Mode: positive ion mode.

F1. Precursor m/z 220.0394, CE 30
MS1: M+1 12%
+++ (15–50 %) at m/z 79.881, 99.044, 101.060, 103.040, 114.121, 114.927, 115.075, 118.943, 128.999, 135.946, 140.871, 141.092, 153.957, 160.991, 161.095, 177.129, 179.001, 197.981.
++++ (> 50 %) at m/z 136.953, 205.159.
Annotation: Formula: undetermined. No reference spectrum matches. Retention time: 3329 s.

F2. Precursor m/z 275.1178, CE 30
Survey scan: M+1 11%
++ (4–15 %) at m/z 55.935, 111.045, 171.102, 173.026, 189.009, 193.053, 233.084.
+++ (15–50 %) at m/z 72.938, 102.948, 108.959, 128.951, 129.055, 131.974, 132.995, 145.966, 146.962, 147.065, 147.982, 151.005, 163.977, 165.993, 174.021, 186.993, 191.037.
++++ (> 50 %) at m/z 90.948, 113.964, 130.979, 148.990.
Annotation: Likely iron adduct ion: FeC11H25NO3+. Retention time: 3313 s.

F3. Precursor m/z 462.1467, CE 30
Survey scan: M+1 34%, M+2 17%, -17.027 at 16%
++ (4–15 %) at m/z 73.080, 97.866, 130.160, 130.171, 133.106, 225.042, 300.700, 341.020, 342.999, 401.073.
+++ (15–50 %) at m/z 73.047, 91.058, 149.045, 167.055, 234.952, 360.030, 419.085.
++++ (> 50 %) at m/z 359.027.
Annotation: Reads as siloxane background ion. Retention time: 3339 s.

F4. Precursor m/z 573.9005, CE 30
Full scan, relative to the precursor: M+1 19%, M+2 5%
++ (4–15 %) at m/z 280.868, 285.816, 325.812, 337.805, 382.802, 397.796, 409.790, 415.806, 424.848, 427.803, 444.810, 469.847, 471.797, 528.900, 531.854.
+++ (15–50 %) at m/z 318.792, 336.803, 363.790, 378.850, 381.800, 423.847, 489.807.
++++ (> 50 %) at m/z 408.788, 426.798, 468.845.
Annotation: Reads as inorganic or metal-containing ion. Retention time: 3325 s.

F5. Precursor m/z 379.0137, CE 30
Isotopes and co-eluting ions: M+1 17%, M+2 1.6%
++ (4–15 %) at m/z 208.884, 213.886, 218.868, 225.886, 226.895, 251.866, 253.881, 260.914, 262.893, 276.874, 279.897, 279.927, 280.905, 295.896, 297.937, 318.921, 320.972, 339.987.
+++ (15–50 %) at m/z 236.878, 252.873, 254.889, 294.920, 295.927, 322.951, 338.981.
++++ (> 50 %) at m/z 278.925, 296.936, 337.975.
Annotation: Reads as inorganic or metal-containing ion. Retention time: 3335 s.

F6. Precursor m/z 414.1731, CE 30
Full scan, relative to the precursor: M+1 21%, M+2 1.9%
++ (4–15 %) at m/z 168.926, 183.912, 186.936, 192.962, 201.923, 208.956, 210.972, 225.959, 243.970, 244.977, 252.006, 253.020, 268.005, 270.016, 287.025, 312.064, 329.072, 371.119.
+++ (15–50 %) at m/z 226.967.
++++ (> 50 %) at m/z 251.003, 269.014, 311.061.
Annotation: Likely iron adduct ion: FeC16H38O6S+. Retention time: 3325 s.

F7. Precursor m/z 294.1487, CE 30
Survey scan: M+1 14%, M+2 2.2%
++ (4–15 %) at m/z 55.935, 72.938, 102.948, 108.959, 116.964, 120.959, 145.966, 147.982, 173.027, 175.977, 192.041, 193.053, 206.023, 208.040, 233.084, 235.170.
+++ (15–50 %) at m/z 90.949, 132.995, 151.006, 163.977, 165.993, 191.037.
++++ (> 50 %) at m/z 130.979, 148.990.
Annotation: Likely iron adduct ion: FeC12H30O4+. Retention time: 3313 s.

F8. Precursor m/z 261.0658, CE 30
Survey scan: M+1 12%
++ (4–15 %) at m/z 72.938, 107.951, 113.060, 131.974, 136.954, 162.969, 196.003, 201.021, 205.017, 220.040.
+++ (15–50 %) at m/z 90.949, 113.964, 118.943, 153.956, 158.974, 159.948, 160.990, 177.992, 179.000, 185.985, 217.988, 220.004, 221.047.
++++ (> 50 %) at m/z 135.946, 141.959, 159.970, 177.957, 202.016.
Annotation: Likely iron adduct ion: FeC9H19NO4+. Retention time: 3327 s.

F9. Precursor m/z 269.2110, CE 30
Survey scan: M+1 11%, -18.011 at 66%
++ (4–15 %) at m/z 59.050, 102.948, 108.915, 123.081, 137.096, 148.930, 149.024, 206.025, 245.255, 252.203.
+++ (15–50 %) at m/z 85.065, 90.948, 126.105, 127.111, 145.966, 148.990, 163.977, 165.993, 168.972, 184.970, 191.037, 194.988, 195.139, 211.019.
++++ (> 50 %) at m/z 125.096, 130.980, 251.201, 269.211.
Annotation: The ion is C16H29O3+. This ion alone may not settle the call. Much of the strong signal is not assigned to this ion. Retention time: 3316 s.

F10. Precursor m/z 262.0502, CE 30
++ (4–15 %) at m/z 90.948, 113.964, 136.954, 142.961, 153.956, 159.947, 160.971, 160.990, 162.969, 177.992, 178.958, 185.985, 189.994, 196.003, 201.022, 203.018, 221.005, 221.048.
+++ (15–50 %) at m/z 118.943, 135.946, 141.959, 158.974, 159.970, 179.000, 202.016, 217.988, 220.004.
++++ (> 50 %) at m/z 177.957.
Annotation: Reads as inorganic or metal-containing ion. Retention time: 3332 s.

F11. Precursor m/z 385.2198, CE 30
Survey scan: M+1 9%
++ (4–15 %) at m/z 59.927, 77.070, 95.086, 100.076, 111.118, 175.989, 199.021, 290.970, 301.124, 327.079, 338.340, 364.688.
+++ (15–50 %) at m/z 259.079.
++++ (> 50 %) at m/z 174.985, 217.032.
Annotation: Formula candidates: C18H34NaO7+ 0.21; C24H33O2S+ 0.17. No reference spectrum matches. Retention time: 3338 s.

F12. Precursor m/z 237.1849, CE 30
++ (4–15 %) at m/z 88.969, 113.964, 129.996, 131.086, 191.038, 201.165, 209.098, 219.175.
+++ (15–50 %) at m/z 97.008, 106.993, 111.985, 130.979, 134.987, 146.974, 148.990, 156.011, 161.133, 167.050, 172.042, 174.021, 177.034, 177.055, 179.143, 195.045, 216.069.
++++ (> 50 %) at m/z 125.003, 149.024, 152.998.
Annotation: Tentative composition C15H25O2+. This spectrum alone may not be enough to confirm it. Much of the strong signal is not assigned to this ion. The spectrum may be mixed. Retention time: 3309 s.

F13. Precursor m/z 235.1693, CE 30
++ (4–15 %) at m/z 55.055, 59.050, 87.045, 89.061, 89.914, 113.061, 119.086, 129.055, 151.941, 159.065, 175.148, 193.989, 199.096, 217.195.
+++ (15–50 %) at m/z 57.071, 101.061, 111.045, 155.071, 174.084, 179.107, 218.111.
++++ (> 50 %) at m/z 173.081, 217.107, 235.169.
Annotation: Tentative composition C15H23O2+. This spectrum alone may not be enough to confirm it. Much of the strong signal is not assigned to this ion. The spectrum may be mixed. Retention time: 3330 s.

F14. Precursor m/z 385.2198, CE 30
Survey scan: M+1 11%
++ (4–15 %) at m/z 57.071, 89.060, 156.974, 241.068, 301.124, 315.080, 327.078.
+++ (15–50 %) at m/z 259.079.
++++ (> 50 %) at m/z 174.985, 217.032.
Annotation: Formula candidates: C18H34NaO7+ 0.36; C24H33O2S+ 0.14. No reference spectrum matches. Retention time: 3311 s.

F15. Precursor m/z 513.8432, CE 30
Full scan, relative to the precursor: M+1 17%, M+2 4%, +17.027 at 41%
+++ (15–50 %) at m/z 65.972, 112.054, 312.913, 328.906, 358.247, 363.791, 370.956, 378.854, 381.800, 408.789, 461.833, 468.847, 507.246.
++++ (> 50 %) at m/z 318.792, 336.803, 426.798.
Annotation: Reads as inorganic or metal-containing ion. Retention time: 3307 s.

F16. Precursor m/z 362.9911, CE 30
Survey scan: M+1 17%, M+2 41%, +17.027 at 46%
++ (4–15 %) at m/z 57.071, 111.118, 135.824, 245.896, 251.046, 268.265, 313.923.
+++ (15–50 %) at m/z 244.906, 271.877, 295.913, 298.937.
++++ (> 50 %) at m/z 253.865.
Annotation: Reads as inorganic or metal-containing ion. Retention time: 3327 s.

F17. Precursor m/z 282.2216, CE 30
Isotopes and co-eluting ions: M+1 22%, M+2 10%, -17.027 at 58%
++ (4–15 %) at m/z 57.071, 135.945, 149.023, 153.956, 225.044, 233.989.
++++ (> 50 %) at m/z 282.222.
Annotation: Reads as siloxane background ion. A better scan would help confirm this. Retention time: 3335 s.

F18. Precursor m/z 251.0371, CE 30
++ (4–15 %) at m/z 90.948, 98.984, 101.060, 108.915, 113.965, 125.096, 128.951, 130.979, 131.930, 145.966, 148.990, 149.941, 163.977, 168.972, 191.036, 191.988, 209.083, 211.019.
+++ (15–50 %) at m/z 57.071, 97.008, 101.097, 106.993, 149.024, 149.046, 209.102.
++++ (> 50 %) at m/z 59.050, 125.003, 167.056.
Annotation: Formula: undetermined. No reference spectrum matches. The spectrum may be mixed. Retention time: 3323 s.

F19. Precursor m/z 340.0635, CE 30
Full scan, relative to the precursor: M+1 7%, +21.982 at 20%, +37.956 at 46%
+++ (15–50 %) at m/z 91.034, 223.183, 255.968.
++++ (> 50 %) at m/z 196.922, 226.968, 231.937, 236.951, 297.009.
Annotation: Reads as inorganic or metal-containing ion. Retention time: 3311 s.

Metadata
Source given for the study: Reticulitermes speratus
Acquired on: Q Exactive
Run details: isolate: WMC_MT548; tissue: Worker midgut content; organism: Reticulitermes speratus
Repository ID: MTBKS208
